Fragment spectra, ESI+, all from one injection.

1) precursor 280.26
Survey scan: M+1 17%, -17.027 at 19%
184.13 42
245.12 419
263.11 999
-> Ion formula probably C18H34NO+. This spectrum alone may not be enough to confirm it. Eluted at 3404 s. CE 35.

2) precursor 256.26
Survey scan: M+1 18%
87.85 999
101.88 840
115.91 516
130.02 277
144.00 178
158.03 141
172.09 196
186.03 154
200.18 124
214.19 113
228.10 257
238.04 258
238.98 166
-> Ion formula probably C16H34NO+. This spectrum alone may not be enough to confirm it. Eluted at 3572 s. CE 35.

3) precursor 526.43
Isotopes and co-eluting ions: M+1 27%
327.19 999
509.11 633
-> Ion formula probably C27H60NO8+. This spectrum alone may not be enough to confirm it. Eluted at 3479 s. CE 35.

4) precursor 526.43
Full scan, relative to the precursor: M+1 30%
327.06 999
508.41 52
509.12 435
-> Ion formula probably C27H60NO8+. This spectrum alone may not be enough to confirm it. Eluted at 3376 s. CE 35.

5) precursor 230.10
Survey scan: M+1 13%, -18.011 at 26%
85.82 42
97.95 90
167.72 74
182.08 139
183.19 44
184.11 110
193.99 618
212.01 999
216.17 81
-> Ion formula probably C10H16NO5+. This spectrum alone may not be enough to confirm it. Eluted at 3514 s. CE 35.

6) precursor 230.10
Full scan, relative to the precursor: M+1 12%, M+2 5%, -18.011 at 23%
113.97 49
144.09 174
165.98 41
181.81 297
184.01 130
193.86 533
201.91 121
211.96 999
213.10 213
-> Ion formula probably C10H16NO5+. This spectrum alone may not be enough to confirm it. Eluted at 3485 s. CE 35.

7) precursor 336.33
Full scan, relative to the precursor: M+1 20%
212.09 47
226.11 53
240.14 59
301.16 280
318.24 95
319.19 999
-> Ion formula probably C22H42NO+. This spectrum alone may not be enough to confirm it. Eluted at 3446 s. CE 35.

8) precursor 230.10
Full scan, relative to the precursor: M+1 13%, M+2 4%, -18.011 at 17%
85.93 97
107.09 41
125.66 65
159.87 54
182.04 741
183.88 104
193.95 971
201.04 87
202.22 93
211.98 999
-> Ion formula probably C10H16NO5+. This spectrum alone may not be enough to confirm it. Eluted at 3465 s. CE 35.

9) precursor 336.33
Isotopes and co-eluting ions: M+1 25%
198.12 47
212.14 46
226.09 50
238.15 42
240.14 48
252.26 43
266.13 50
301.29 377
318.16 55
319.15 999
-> Ion formula probably C22H42NO+. This spectrum alone may not be enough to confirm it. Eluted at 3442 s. CE 35.

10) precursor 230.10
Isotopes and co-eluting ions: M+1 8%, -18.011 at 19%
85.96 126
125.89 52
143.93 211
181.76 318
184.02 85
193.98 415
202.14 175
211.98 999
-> Ion formula probably C10H16NO5+. This spectrum alone may not be enough to confirm it. Eluted at 3497 s. CE 35.

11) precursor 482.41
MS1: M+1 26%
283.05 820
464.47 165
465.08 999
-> Ion formula probably C25H56NO7+. This spectrum alone may not be enough to confirm it. Eluted at 3450 s. CE 35.

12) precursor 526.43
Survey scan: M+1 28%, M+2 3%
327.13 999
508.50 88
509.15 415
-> Ion formula probably C27H60NO8+. This spectrum alone may not be enough to confirm it. Eluted at 3383 s. CE 35.

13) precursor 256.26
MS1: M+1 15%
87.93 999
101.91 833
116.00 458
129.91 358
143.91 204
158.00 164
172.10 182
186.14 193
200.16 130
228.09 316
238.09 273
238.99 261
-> Ion formula probably C16H34NO+. This spectrum alone may not be enough to confirm it. Eluted at 3571 s. CE 35.

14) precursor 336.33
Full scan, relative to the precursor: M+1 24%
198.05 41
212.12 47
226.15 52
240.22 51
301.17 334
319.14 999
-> Ion formula probably C22H42NO+. This spectrum alone may not be enough to confirm it. Eluted at 3444 s. CE 35.

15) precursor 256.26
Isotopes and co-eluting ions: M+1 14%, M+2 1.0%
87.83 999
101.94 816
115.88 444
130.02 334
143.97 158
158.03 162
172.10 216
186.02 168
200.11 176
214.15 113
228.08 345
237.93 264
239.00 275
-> Ion formula probably C16H34NO+. This spectrum alone may not be enough to confirm it. Eluted at 3567 s. CE 35.

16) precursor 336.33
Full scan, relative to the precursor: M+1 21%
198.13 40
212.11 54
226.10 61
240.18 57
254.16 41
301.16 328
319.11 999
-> Ion formula probably C22H42NO+. This spectrum alone may not be enough to confirm it. Eluted at 3440 s. CE 35.

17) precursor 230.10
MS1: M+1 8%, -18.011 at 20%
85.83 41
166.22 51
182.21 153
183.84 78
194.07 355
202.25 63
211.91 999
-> Ion formula probably C10H16NO5+. This spectrum alone may not be enough to confirm it. Eluted at 3481 s. CE 35.

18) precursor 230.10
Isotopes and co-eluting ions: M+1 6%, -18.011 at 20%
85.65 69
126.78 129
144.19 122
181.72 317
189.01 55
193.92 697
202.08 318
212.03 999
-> Ion formula probably C10H16NO5+. This spectrum alone may not be enough to confirm it. Eluted at 3460 s. CE 35.

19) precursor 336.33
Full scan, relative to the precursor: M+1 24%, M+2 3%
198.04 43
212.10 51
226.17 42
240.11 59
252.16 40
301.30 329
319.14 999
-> Ion formula probably C22H42NO+. This spectrum alone may not be enough to confirm it. Eluted at 3436 s. CE 35.

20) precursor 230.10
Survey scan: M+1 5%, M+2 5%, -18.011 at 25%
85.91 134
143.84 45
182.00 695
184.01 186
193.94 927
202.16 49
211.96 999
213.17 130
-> Ion formula probably C10H16NO5+. This spectrum alone may not be enough to confirm it. Eluted at 3507 s. CE 35.

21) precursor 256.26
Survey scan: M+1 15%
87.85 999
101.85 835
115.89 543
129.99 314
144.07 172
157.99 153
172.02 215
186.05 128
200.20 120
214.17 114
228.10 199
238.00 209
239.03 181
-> Ion formula probably C16H34NO+. This spectrum alone may not be enough to confirm it. Eluted at 3568 s. CE 35.

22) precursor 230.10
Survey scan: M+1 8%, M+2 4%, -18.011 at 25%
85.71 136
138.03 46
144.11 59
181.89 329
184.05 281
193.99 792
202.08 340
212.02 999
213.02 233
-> Ion formula probably C10H16NO5+. This spectrum alone may not be enough to confirm it. Eluted at 3505 s. CE 35.

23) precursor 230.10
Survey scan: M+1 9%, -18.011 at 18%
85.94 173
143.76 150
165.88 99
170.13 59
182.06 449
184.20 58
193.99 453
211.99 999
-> Ion formula probably C10H16NO5+. This spectrum alone may not be enough to confirm it. Eluted at 3475 s. CE 35.

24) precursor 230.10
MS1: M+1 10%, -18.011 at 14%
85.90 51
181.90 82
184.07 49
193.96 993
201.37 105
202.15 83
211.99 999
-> Ion formula probably C10H16NO5+. This spectrum alone may not be enough to confirm it. Eluted at 3516 s. CE 35.

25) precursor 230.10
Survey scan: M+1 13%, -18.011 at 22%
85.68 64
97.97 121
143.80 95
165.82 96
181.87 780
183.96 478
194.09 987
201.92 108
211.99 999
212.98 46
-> Ion formula probably C10H16NO5+. This spectrum alone may not be enough to confirm it. Eluted at 3499 s. CE 35.

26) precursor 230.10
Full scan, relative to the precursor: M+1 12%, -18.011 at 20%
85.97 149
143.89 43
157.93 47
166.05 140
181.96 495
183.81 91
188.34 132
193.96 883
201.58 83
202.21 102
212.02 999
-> Ion formula probably C10H16NO5+. This spectrum alone may not be enough to confirm it. Eluted at 3518 s. CE 35.

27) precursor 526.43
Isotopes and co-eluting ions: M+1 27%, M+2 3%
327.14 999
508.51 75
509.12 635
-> Ion formula probably C27H60NO8+. This spectrum alone may not be enough to confirm it. Eluted at 3464 s. CE 35.

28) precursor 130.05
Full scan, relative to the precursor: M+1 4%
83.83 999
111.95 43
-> Ion formula probably C5H8NO3+. This spectrum alone may not be enough to confirm it. Eluted at 3508 s. CE 35.

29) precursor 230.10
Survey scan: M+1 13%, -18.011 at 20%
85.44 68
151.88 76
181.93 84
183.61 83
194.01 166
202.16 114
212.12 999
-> Ion formula probably C10H16NO5+. This spectrum alone may not be enough to confirm it. Eluted at 3491 s. CE 35.

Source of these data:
Species named by the depositors: Solanum lycopersicum
Instrument: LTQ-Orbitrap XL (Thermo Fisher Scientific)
Sample metadata: organism: Solanum lycopersicum; tissue: fruit; dev stage: stage 1 fruit; isolate: KTP001
Project: Comparison of tomato fruit metabolites among fruit maturation
